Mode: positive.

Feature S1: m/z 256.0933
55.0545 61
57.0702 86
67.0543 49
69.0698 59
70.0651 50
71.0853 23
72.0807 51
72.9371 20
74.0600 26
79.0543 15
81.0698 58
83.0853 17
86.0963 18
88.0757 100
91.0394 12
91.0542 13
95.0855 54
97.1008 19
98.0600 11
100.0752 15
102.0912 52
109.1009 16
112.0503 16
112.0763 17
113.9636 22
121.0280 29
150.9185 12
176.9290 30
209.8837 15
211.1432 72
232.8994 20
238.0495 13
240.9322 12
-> Low-mass fragments fit 112.0503 C4H6N3O+, 109.1009 C8H13+, 102.0912 C5H12NO+, 98.0600 C5H8NO+, 97.1008 C7H13+, 95.0855 C7H11+, 91.0542 C7H7+, 91.0394 C3H7O3+, 88.0757 C4H10NO+, 86.0963 C5H12N+, 83.0853 C6H11+, 81.0698 C6H9+, 79.0543 C6H7+, 74.0600 C3H8NO+, 72.0807 C4H10N+, 71.0853 C5H11+, 70.0651 C4H8N+, 69.0698 C5H9+, 67.0543 C5H7+, 57.0702 C4H9+, 55.0545 C4H7+. Commonly read as 86.0963 (leucine or isoleucine immonium), 70.0651 (proline immonium), though other structures fit. No formula scored well. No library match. Elutes at 351 s.

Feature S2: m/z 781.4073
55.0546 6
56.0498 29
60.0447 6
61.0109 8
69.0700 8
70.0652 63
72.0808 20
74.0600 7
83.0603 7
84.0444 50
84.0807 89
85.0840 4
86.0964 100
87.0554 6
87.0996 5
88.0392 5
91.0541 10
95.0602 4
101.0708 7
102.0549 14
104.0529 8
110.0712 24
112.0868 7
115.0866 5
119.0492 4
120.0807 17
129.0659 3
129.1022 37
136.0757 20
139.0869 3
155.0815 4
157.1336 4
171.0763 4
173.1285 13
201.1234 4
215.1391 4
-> Low-mass fragments fit 173.1285 C8H17N2O2+, 136.0757 C8H10NO+, 129.1022 C6H13N2O+, 120.0807 C8H10N+, 115.0866 C5H11N2O+, 112.0868 C5H10N3+, 110.0712 C5H8N3+, 102.0549 C4H8NO2+, 101.0708 C4H9N2O+, 91.0541 C7H7+, 88.0392 C3H6NO2+, 87.0554 C3H7N2O+, 86.0964 C5H12N+, 84.0807 C5H10N+, 84.0444 C4H6NO+, 83.0603 C4H7N2+, 74.0600 C3H8NO+, 72.0808 C4H10N+, 70.0652 C4H8N+, 69.0700 C5H9+, 60.0447 C2H6NO+, 56.0498 C3H6N+, 55.0546 C4H7+. Commonly read as 136.0757 (tyrosine immonium), 120.0807 (phenylalanine immonium), 110.0712 (histidine immonium), though other structures fit. No formula scored well. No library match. Elutes at 361 s.

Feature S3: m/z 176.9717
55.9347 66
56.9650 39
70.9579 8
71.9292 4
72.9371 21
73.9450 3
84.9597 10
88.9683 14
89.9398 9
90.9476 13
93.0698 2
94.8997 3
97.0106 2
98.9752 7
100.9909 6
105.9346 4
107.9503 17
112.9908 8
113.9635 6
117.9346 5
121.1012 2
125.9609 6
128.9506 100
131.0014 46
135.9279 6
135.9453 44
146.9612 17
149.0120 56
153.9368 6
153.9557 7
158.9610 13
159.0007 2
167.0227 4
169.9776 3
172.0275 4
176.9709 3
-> Likely inorganic or metal-containing ion. (p = 0.80). Elutes at 405 s.

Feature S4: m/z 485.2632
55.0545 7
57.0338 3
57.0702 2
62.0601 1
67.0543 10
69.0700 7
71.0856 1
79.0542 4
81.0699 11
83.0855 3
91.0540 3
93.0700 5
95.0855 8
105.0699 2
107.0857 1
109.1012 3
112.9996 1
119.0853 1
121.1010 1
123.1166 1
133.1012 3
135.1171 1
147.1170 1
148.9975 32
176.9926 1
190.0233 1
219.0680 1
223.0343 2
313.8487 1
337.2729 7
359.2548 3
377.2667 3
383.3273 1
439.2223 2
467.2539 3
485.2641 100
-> Candidate ion formulas, none certain: C27H37N2O6+, score 0.65; C23H43NaO7P+, score 0.17. Assuming C27H37N2O6+: main product ions: 467.2539 C27H35N2O5+, 439.2223 C25H31N2O5+, 223.0343 C9H7N2O5+, 133.1012 C10H13+, 109.1012 C8H13+, 105.0699 C8H9+, 95.0855 C7H11+, 93.0700 C7H9+, 91.0540 C7H7+, 83.0855 C6H11+, 81.0699 C6H9+, 79.0542 C6H7+, 69.0700 C5H9+, 67.0543 C5H7+, 57.0702 C4H9+, 57.0338 C3H5O+, 55.0545 C4H7+. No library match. Elutes at 241 s.

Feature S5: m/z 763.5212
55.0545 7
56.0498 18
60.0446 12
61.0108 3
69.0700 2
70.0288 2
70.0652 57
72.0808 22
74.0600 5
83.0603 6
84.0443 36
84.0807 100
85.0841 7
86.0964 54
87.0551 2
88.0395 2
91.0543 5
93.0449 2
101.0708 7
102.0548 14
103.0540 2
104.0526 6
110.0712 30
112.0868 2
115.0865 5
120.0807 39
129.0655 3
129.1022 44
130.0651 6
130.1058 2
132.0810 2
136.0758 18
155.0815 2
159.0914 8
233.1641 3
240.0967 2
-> Low-mass fragments fit 159.0914 C10H11N2+, 136.0758 C8H10NO+, 130.0651 C9H8N+, 129.1022 C6H13N2O+, 120.0807 C8H10N+, 110.0712 C5H8N3+, 102.0548 C4H8NO2+, 101.0708 C4H9N2O+, 91.0543 C7H7+, 86.0964 C5H12N+, 84.0807 C5H10N+, 84.0443 C4H6NO+, 83.0603 C4H7N2+, 74.0600 C3H8NO+, 72.0808 C4H10N+, 70.0652 C4H8N+, 60.0446 C2H6NO+, 56.0498 C3H6N+, 55.0545 C4H7+. Commonly read as 136.0758 (tyrosine immonium), 120.0807 (phenylalanine immonium), 110.0712 (histidine immonium), though other structures fit. No formula scored well. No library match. Elutes at 371 s.

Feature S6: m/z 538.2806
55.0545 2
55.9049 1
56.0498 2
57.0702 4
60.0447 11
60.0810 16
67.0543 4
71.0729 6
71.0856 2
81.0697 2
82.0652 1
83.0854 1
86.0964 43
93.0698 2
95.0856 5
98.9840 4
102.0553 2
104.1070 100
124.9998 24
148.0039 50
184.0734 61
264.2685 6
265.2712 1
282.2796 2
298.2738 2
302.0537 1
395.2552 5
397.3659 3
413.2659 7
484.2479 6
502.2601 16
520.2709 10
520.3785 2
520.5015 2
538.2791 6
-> Mass differences fit H2O to 520.2709, 2 H2O to 502.2601. Candidate ion formulas, none certain: C26H45NNaO7S+, score 0.59. If right, neutral C26H45NO7S, [M+Na]+. Assuming C26H45NNaO7S+: main product ions: 520.2709 C26H43NNaO6S+, 413.2659 C24H38NaO4+, 264.2685 C18H34N+, 184.0734 C10H11NNaO+, 148.0039 C2H7NNaO3S+, 104.1070 C5H14NO+, 95.0856 C7H11+, 86.0964 C5H12N+, 67.0543 C5H7+, 60.0810 C3H10N+, 60.0447 C2H6NO+, 57.0702 C4H9+. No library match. Elutes at 231 s.

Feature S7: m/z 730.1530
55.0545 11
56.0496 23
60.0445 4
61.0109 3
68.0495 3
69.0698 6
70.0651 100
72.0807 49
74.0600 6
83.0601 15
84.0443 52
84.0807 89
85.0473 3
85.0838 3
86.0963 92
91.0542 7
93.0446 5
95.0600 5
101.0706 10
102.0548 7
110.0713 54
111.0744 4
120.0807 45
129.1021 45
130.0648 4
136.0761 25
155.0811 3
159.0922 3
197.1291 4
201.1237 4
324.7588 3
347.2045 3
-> Low-mass fragments fit 136.0761 C8H10NO+, 129.1021 C6H13N2O+, 120.0807 C8H10N+, 110.0713 C5H8N3+, 102.0548 C4H8NO2+, 101.0706 C4H9N2O+, 95.0600 C5H7N2+, 93.0446 C5H5N2+, 91.0542 C7H7+, 86.0963 C5H12N+, 84.0807 C5H10N+, 84.0443 C4H6NO+, 83.0601 C4H7N2+, 74.0600 C3H8NO+, 72.0807 C4H10N+, 70.0651 C4H8N+, 69.0698 C5H9+, 56.0496 C3H6N+, 55.0545 C4H7+. Commonly read as 136.0761 (tyrosine immonium), 120.0807 (phenylalanine immonium), 110.0713 (histidine immonium), though other structures fit. No formula scored well. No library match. Elutes at 359 s.

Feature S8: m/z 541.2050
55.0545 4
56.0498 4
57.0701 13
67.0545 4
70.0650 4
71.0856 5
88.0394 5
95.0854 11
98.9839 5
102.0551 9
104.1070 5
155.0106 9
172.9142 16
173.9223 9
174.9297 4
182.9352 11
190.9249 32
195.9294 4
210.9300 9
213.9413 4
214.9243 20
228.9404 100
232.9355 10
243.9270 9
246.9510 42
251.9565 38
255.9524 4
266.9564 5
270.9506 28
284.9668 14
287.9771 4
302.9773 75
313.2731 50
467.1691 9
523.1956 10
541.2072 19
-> Mass differences fit H2O to 523.1956. Low-mass fragments fit 102.0551 C4H8NO2+, 95.0854 C7H11+, 88.0394 C3H6NO2+, 71.0856 C5H11+, 57.0701 C4H9+. No formula scored well. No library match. Elutes at 344 s.

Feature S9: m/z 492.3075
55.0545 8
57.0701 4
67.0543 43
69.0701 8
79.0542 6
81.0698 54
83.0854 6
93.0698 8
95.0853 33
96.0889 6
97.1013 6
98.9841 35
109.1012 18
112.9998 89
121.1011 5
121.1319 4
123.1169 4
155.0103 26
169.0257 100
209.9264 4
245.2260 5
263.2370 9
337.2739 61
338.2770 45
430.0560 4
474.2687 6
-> Candidate ion formulas, none certain: C24H47NO7P+, score 0.73. If right, neutral C24H46NO7P, [M+H]+. Assuming C24H47NO7P+: peaks explained: 337.2739 C21H37O3+, 263.2370 C18H31O+, 245.2260 C18H29+, 169.0257 C4H10O5P+, 155.0103 C3H8O5P+, 123.1169 C9H15+, 121.1011 C9H13+, 112.9998 CH6O4P+, 109.1012 C8H13+, 98.9841 H4O4P+, 97.1013 C7H13+, 95.0853 C7H11+, 93.0698 C7H9+, 83.0854 C6H11+, 81.0698 C6H9+, 79.0542 C6H7+, 69.0701 C5H9+, 67.0543 C5H7+, 57.0701 C4H9+, 55.0545 C4H7+. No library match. Elutes at 301 s.

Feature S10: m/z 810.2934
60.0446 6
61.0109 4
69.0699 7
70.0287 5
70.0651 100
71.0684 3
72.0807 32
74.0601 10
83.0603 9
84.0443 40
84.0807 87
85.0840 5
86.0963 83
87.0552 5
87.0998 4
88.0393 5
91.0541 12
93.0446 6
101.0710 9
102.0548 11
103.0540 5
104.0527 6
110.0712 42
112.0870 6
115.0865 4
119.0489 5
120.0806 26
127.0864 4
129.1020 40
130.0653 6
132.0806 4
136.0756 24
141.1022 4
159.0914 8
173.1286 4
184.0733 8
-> Low-mass fragments fit 159.0914 C10H11N2+, 136.0756 C8H10NO+, 130.0653 C9H8N+, 129.1020 C6H13N2O+, 120.0806 C8H10N+, 112.0870 C5H10N3+, 110.0712 C5H8N3+, 102.0548 C4H8NO2+, 101.0710 C4H9N2O+, 93.0446 C5H5N2+, 91.0541 C7H7+, 87.0552 C3H7N2O+, 86.0963 C5H12N+, 84.0807 C5H10N+, 84.0443 C4H6NO+, 83.0603 C4H7N2+, 74.0601 C3H8NO+, 72.0807 C4H10N+, 70.0651 C4H8N+, 70.0287 C3H4NO+, 69.0699 C5H9+, 60.0446 C2H6NO+. Commonly read as 136.0756 (tyrosine immonium), 120.0806 (phenylalanine immonium), 110.0712 (histidine immonium), though other structures fit. No formula scored well. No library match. Elutes at 363 s.

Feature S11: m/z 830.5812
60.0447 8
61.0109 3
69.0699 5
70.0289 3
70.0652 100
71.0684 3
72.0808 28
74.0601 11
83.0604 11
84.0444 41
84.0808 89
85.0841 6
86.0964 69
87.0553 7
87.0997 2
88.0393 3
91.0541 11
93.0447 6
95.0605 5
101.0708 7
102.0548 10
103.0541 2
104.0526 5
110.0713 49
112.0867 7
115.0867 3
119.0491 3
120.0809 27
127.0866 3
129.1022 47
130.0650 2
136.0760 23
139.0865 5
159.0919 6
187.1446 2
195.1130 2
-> Low-mass fragments fit 159.0919 C10H11N2+, 139.0865 C7H11N2O+, 136.0760 C8H10NO+, 129.1022 C6H13N2O+, 120.0809 C8H10N+, 112.0867 C5H10N3+, 110.0713 C5H8N3+, 102.0548 C4H8NO2+, 101.0708 C4H9N2O+, 95.0605 C5H7N2+, 93.0447 C5H5N2+, 91.0541 C7H7+, 87.0553 C3H7N2O+, 86.0964 C5H12N+, 84.0808 C5H10N+, 84.0444 C4H6NO+, 83.0604 C4H7N2+, 74.0601 C3H8NO+, 72.0808 C4H10N+, 70.0652 C4H8N+, 60.0447 C2H6NO+. Commonly read as 136.0760 (tyrosine immonium), 120.0809 (phenylalanine immonium), 110.0713 (histidine immonium), though other structures fit. No formula scored well. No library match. Elutes at 369 s.

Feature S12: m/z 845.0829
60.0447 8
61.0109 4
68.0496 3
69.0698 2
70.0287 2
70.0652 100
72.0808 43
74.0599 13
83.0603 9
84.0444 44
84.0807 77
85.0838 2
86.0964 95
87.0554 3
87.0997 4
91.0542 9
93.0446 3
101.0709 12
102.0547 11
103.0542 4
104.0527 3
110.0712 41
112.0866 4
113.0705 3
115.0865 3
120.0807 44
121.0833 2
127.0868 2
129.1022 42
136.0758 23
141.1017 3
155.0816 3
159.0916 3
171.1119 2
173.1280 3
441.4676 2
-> Low-mass fragments fit 136.0758 C8H10NO+, 129.1022 C6H13N2O+, 120.0807 C8H10N+, 110.0712 C5H8N3+, 102.0547 C4H8NO2+, 101.0709 C4H9N2O+, 91.0542 C7H7+, 86.0964 C5H12N+, 84.0807 C5H10N+, 84.0444 C4H6NO+, 83.0603 C4H7N2+, 74.0599 C3H8NO+, 72.0808 C4H10N+, 70.0652 C4H8N+, 60.0447 C2H6NO+. Commonly read as 136.0758 (tyrosine immonium), 120.0807 (phenylalanine immonium), 110.0712 (histidine immonium), though other structures fit. No formula scored well. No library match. Elutes at 355 s.

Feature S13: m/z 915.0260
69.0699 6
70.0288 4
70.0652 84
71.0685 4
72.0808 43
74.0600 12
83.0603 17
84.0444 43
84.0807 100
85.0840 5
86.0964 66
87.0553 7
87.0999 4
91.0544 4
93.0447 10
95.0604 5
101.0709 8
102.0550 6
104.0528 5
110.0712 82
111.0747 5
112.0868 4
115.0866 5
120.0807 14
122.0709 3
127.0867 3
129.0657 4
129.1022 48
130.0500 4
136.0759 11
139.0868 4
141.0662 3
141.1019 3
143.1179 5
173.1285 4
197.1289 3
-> Low-mass fragments fit 143.1179 C7H15N2O+, 136.0759 C8H10NO+, 129.1022 C6H13N2O+, 120.0807 C8H10N+, 110.0712 C5H8N3+, 102.0550 C4H8NO2+, 101.0709 C4H9N2O+, 95.0604 C5H7N2+, 93.0447 C5H5N2+, 87.0553 C3H7N2O+, 86.0964 C5H12N+, 84.0807 C5H10N+, 84.0444 C4H6NO+, 83.0603 C4H7N2+, 74.0600 C3H8NO+, 72.0808 C4H10N+, 70.0652 C4H8N+, 69.0699 C5H9+. Commonly read as 110.0712 (histidine immonium), 86.0964 (leucine or isoleucine immonium), 84.0807 (lysine or pipecolate immonium), though other structures fit. No formula scored well. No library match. Elutes at 365 s.

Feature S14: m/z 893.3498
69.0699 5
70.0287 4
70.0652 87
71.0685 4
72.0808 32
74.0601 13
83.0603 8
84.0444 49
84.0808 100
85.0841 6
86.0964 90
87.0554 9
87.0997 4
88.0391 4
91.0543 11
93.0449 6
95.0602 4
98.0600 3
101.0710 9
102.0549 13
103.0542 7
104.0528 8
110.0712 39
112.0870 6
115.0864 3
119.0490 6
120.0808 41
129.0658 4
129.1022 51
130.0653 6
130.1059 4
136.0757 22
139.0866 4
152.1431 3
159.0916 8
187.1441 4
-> Low-mass fragments fit 159.0916 C10H11N2+, 136.0757 C8H10NO+, 130.0653 C9H8N+, 129.1022 C6H13N2O+, 120.0808 C8H10N+, 112.0870 C5H10N3+, 110.0712 C5H8N3+, 103.0542 C8H7+, 102.0549 C4H8NO2+, 101.0710 C4H9N2O+, 93.0449 C5H5N2+, 91.0543 C7H7+, 87.0554 C3H7N2O+, 86.0964 C5H12N+, 84.0808 C5H10N+, 84.0444 C4H6NO+, 83.0603 C4H7N2+, 74.0601 C3H8NO+, 72.0808 C4H10N+, 70.0652 C4H8N+. Commonly read as 136.0757 (tyrosine immonium), 120.0808 (phenylalanine immonium), 110.0712 (histidine immonium), though other structures fit. No formula scored well. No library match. Elutes at 358 s.

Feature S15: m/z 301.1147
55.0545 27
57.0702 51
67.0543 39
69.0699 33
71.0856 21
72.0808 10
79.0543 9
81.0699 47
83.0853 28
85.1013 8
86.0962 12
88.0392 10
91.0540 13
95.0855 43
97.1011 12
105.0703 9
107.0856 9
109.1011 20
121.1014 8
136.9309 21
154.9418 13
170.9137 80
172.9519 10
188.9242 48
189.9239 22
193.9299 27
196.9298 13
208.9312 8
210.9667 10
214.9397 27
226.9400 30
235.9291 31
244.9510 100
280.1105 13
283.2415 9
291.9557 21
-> Low-mass fragments fit 121.1014 C9H13+, 109.1011 C8H13+, 107.0856 C8H11+, 105.0703 C8H9+, 97.1011 C7H13+, 95.0855 C7H11+, 91.0540 C7H7+, 88.0392 C3H6NO2+, 86.0962 C5H12N+, 85.1013 C6H13+, 83.0853 C6H11+, 81.0699 C6H9+, 79.0543 C6H7+, 72.0808 C4H10N+, 71.0856 C5H11+, 69.0699 C5H9+, 67.0543 C5H7+, 57.0702 C4H9+, 55.0545 C4H7+. No formula scored well. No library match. Elutes at 350 s.

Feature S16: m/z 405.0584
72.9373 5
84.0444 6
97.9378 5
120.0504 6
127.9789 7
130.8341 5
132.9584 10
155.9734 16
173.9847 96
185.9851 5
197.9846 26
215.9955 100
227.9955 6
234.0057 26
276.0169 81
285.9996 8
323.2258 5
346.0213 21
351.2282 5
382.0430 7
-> Mass differences fit C5H7NO3 to 276.0169. Low-mass fragments fit 84.0444 C4H6NO+. No formula scored well. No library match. Elutes at 450 s.

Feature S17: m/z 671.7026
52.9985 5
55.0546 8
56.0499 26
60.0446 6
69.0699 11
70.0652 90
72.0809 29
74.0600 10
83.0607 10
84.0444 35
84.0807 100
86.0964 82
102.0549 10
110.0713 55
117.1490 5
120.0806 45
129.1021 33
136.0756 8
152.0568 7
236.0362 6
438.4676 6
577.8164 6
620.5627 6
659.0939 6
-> Low-mass fragments fit 136.0756 C8H10NO+, 129.1021 C6H13N2O+, 120.0806 C8H10N+, 110.0713 C5H8N3+, 102.0549 C4H8NO2+, 86.0964 C5H12N+, 84.0807 C5H10N+, 84.0444 C4H6NO+, 83.0607 C4H7N2+, 74.0600 C3H8NO+, 72.0809 C4H10N+, 70.0652 C4H8N+, 69.0699 C5H9+, 60.0446 C2H6NO+, 56.0499 C3H6N+, 55.0546 C4H7+. Commonly read as 120.0806 (phenylalanine immonium), 110.0713 (histidine immonium), 86.0964 (leucine or isoleucine immonium), though other structures fit. No formula scored well. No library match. Elutes at 365 s.

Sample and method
Source: Mus musculus
Mass spectrometer: Q Exactive
Study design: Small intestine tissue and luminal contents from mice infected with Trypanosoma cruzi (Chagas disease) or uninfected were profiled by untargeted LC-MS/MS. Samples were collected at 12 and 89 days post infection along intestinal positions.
Run details: health: healthy; method: C8 reverse phase, positive mode, Q Exactive ddMS2; material: small intestine tissue; setting: jejunum; distance from anus: 35 cm; time: 12 days post infection; treatment: uninfected control
Study: Mice GIMap Small-Intestine Positive
